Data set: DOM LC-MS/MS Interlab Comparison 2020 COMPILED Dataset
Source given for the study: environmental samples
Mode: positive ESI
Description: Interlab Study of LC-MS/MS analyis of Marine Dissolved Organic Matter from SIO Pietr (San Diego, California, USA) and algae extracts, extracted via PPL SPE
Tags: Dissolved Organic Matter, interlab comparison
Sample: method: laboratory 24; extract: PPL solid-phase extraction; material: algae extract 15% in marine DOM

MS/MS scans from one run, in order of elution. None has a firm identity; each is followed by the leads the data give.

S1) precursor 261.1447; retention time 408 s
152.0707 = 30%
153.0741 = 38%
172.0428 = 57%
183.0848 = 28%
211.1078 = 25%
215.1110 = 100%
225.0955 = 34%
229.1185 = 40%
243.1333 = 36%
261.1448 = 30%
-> Ion formula C11H21N2O5+; adduct and structure open. Another ion of the same compound would help confirm this.

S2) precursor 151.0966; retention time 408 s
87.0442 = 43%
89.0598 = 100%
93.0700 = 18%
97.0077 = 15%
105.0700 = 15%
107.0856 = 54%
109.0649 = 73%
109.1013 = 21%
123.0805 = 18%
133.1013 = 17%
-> Likely formula C6H14O4 ([M+H]+, ion C6H15O4+).

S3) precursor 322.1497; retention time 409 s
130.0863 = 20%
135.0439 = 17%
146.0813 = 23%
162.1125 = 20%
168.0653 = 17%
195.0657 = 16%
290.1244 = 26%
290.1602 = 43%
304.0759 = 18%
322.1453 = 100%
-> Likely formula C13H23NO8 ([M+H]+, ion C13H24NO8+). Estimated probability 0.85.

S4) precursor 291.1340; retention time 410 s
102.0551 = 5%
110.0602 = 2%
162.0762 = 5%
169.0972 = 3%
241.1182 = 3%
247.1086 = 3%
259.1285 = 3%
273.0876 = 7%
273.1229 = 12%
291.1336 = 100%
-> Likely formula C15H18N2O4 ([M+H]+, ion C15H19N2O4+). Estimated probability 0.71.
Candidates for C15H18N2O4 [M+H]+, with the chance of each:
Cn1c(CCCO)c(CO)c2c1C(=O)C=C(N1CC1)C2=O: 0.19
Cc1[nH]c(C(=O)O)c(C)c1Cc1c(C)[nH]c(C(=O)O)c1C: 0.11
O=C(O)CCCNC(Cc1c[nH]c2ccccc12)C(=O)O: 0.03
other: 0.67

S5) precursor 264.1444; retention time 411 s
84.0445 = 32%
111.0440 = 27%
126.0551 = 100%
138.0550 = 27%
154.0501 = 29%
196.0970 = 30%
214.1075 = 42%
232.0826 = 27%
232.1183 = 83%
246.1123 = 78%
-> Likely formula C11H21NO6 ([M+H]+, ion C11H22NO6+). Estimated probability 0.83.

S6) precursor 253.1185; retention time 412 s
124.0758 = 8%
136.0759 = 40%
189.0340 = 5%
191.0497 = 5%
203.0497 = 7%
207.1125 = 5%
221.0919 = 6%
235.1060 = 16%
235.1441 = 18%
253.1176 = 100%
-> Likely formula C12H16N2O4 ([M+H]+, ion C12H17N2O4+). Estimated probability 0.89.

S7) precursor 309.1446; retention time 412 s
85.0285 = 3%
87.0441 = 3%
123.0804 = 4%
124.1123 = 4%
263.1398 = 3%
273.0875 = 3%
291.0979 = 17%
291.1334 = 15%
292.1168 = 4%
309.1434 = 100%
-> Ion formula C15H21N2O5+; adduct and structure open. Estimated probability 1.00.

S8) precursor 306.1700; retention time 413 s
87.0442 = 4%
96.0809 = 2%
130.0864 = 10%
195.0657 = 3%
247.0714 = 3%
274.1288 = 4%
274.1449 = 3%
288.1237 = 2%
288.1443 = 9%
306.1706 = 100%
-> Ion formula probably C17H24NO4+. Estimated probability 0.89.

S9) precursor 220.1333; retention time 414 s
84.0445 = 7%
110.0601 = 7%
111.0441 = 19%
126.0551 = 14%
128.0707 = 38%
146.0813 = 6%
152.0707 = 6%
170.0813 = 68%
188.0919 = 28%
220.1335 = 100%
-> Likely formula C13H17NO2 ([M+H]+, ion C13H18NO2+).

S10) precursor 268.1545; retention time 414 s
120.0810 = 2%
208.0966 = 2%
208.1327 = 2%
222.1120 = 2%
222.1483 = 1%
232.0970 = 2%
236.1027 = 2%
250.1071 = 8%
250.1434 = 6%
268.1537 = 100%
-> Ion formula probably C14H22NO4+. Estimated probability 0.80.

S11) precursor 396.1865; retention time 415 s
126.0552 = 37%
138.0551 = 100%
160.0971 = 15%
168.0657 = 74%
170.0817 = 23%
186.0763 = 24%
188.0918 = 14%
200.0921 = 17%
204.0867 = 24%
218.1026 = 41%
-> Tentatively COC1OC(C)C(OC2OC(CO)C(O)C(OC)C2NC(C)=O)C(O)C1O or a related isomer (C16H29NO10, [M+H]+). Class: Organooxygen compounds. Estimated probability 0.50.

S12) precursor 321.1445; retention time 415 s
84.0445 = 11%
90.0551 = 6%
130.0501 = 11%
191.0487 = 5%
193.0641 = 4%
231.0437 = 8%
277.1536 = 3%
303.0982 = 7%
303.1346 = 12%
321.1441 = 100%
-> Ion formula probably C16H21N2O5+. Class: Carboxylic acids and derivatives. Estimated probability 0.84.

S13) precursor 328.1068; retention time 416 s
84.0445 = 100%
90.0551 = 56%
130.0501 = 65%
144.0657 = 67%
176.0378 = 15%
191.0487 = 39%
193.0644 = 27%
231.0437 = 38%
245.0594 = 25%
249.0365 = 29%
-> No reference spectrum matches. No confident formula. By mass alone: 144.0657 C6H10NO3+, 130.0501 C5H8NO3+, 84.0445 C4H6NO+. Possible markers: 84.0445 (glutamate or glutamine fragment).

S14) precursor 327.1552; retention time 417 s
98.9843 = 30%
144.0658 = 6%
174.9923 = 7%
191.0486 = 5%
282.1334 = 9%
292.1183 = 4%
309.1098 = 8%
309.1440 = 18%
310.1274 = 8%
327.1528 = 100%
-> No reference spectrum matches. No confident formula. Mass differences fit H2O to 309.1440, H2O + NH3 to 292.1183, CH3NO to 282.1334. By mass alone: 144.0658 C6H10NO3+.

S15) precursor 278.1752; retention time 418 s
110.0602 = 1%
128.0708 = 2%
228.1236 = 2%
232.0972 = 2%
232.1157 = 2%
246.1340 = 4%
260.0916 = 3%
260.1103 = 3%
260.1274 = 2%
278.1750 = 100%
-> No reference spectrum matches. No confident formula. By mass alone: 128.0708 C6H10NO2+, 110.0602 C6H8NO+.
